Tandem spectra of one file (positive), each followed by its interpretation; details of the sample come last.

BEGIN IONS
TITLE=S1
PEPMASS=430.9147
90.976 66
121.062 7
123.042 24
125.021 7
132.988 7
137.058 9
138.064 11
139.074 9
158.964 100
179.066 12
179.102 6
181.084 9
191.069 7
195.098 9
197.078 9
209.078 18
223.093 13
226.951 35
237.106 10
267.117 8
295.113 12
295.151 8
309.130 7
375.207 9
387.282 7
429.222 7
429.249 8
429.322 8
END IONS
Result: Likely salt cluster ion: C6H6O12Na7+. This scan alone may not settle the call. (p = 0.64). RT 11.2 min.

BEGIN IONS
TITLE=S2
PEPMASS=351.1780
80.947 8
90.977 15
123.041 26
163.073 11 C8H12NaO2+
165.053 7 C7H10NaO3+
179.069 23 C8H12NaO3+
179.105 14 C9H16NaO2+
181.084 27 C8H14NaO3+
193.083 22 C9H14NaO3+
209.080 24 C11H13O4+
219.097 11
221.114 16 C11H18NaO3+
223.093 24 C10H16NaO4+
233.115 15 C12H18NaO3+
235.095 73 C11H16NaO4+
235.129 22 C12H20NaO3+
236.096 14
237.109 30
291.119 11 C14H20NaO5+
291.156 23 C15H24NaO4+
292.160 8
293.136 100 C14H22NaO5+
294.136 11
295.150 19
349.160 21
349.195 26
349.232 15
351.178 73 C17H28NaO6+ precursor
END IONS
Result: Ion C17H28NaO6+, likely [M+Na]+ of C17H28O6; structure open. (p = 0.83). RT 11.2 min.

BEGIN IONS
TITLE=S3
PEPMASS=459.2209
90.977 13
121.061 26 C6H10NaO+
123.041 100
125.018 12
137.058 60 C6H10NaO2+
139.075 22 C8H11O2+
164.080 18
165.053 28 C7H10NaO3+
181.083 38 C8H14NaO3+
183.063 34 C7H12NaO4+
193.082 20
195.099 32 C9H16NaO3+
197.078 53 C8H14NaO4+
211.094 14 C9H16NaO4+
223.094 19 C10H16NaO4+
235.130 15 C12H20NaO3+
237.110 27
251.126 13 C12H20NaO4+
253.140 21 C12H22NaO4+
255.119 57 C11H20NaO5+
267.119 23
269.135 61 C12H22NaO5+
295.152 13 C14H24NaO5+
311.145 12 C14H24NaO6+
313.162 13 C14H26NaO6+
323.148 14
325.164 12
329.156 35 C14H26NaO7+
END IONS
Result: Best ion formula, uncertain: C20H36NaO10+. This ion alone may not settle the call. (p = 0.77). RT 11.2 min.

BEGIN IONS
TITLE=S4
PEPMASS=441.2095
121.063 21
123.041 87
137.057 31 C6H10NaO2+
163.074 18
177.088 22 C9H14NaO2+
179.067 32 C8H12NaO3+
179.104 24 C9H16NaO2+
181.083 65 C8H14NaO3+
183.063 30 C7H12NaO4+
193.083 46 C9H14NaO3+
195.099 26 C9H16NaO3+
197.077 40 C8H14NaO4+
207.099 18 C10H16NaO3+
209.081 39 C11H13O4+
221.116 20 C11H18NaO3+
223.096 19 C12H15O4+
235.129 32
237.109 100
237.147 23 C12H22NaO3+
251.087 19
251.125 63 C12H20NaO4+
253.141 16 C12H22NaO4+
255.120 53 C11H20NaO5+
267.120 45 C12H20NaO5+
295.154 40 C16H23O5+
311.144 29
353.190 17
439.230 35
END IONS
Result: Ion C20H34NaO9+, likely [M+Na]+ of C20H34O9; structure open. This scan alone may not settle the call. (p = 0.81). RT 11.3 min.

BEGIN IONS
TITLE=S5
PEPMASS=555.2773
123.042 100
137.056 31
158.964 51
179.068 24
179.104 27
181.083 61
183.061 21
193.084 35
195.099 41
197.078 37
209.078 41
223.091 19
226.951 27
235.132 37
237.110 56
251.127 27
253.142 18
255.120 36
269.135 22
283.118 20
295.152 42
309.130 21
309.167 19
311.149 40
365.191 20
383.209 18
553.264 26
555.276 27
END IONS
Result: Candidate ion formulas, none certain: C26H44NaO11+ (score 0.18, explains 90%). RT 11.3 min.

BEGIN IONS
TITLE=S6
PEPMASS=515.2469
121.062 20 C6H10NaO+
123.041 100
137.057 65 C6H10NaO2+
163.073 16 C8H12NaO2+
165.051 20
175.034 17
179.068 31 C8H12NaO3+
181.082 67
183.064 24 C9H11O4+
193.083 23 C9H14NaO3+
195.099 50 C9H16NaO3+
197.078 61 C8H14NaO4+
209.081 40 C11H13O4+
211.092 19
221.115 16 C11H18NaO3+
223.094 36 C10H16NaO4+
237.111 71
239.091 20 C12H15O5+
252.127 20
253.101 18 C20H13+
255.121 42 C11H20NaO5+
267.118 25 C21H15+
295.150 23 C14H24NaO5+
311.147 22
325.162 16 C15H26NaO6+
353.193 16 C17H30NaO6+
383.203 17 C18H32NaO7+
513.265 28
END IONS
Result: Best ion formula, uncertain: C23H40NaO11+. This scan alone may not settle the call. (p = 0.70). RT 11.4 min.

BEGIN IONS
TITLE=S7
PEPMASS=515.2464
121.062 22 C6H10NaO+
123.042 100
132.987 15
137.056 49
177.088 16 C9H14NaO2+
179.067 36 C8H12NaO3+
181.083 82 C8H14NaO3+
183.060 29
193.083 20 C9H14NaO3+
195.099 41 C9H16NaO3+
197.078 56 C8H14NaO4+
209.079 49 C9H14NaO4+
211.094 19 C9H16NaO4+
221.114 18 C11H18NaO3+
223.093 18 C10H16NaO4+
225.074 19 C9H14NaO5+
237.109 69
238.114 16
239.089 16 C10H16NaO5+
251.122 29
253.104 27 C11H18NaO5+
255.120 35 C11H20NaO5+
267.123 40 C14H19O5+
269.142 18
293.136 16 C14H22NaO5+
311.144 32
325.159 20
513.263 20
END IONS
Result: Best ion formula, uncertain: C23H40NaO11+. This scan alone may not settle the call. (p = 0.71). RT 11.4 min.

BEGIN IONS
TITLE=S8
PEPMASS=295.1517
90.977 27
123.042 19
137.058 5 C6H10NaO2+
158.964 11
163.072 4 C8H12NaO2+
165.052 3
179.068 100 C8H12NaO3+
180.072 6
181.082 4
183.062 4
195.100 14 C9H16NaO3+
196.103 4
221.114 7 C11H18NaO3+
223.091 4
226.948 2
235.094 17 C11H16NaO4+
235.134 4 C14H19O3+
236.101 2
237.110 90
238.113 14
239.117 5
254.283 4
293.138 10
293.171 8
295.150 22 C14H24NaO5+ precursor
END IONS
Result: Best ion formula, uncertain: C14H24NaO5+. (p = 0.80). RT 11.5 min.
Chance of each structure for C14H24O5 [M+Na]+: 1,2-bis[(4S)-2,2-dimethyl-1,3-dioxolan-4-yl]but-3-en-2-ol, C=CC(O)(CC1COC(C)(C)O1)C1COC(C)(C)O1 0.16 | other 0.84

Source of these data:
Species: Ceratotherium simum simum
Acquired on: maXis
Study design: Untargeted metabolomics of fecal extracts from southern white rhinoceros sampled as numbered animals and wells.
Sample: extract: methanol; method: C18 RP-UHPLC, positive mode, Bruker maXis Impact; material: feces
Dataset: SD Zoo - TheWilds - Maxis
Keywords: Rhino, fecal
